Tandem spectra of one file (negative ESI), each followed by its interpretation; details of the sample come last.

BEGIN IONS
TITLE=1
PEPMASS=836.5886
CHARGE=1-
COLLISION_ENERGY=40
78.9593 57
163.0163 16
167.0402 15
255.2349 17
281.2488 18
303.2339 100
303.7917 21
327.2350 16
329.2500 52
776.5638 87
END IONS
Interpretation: Likely the lipid PC O-38:6 (C46H82NO7P, [M+HCOO]-). tR 596 s.
Peak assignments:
776.5638 C45H79NO7P- (loss of C2H4O2)
329.2500 C22H33O2-
327.2350 C22H31O2-
303.2339 C20H31O2-
281.2488 C18H33O2-
163.0163 C5H8O4P-
78.9593 O3P-

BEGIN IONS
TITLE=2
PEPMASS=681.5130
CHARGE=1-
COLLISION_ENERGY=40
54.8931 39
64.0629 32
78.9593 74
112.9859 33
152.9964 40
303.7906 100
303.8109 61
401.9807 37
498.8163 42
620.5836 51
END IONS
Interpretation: Likely inorganic or metal-containing ion. tR 598 s.

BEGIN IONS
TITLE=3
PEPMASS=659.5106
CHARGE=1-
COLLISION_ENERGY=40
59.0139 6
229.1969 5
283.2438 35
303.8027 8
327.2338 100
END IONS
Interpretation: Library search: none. Formula candidates: C44H67O4- 0.28. tR 601 s.

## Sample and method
Sample origin: Homo sapiens
Mass spectrometer: Thermo Q Exactive HF-X Orbitrap
Preparation in this study: Cells extracted with methanol:acetonitrile:water (2:2:1), dried, reconstituted in 50% methanol; UPLC BEH C18, positive and negative ESI, Q Exactive HF-X, full scan 70-1050 m/z with data-dependent MS/MS.
Material: monocytes (cultured cells)
Treatment: untreated control
Method: reversed phase C18, negative mode
Sample: chromatography: Reversed phase; ACQUITY UPLC BEH C18 (100 x 2.1mm,1.7um); sample source: Cultured cells
Dataset: Lactate activates trained immunity by fueling the tricarboxylic acid cycle and regulating histone lactylation
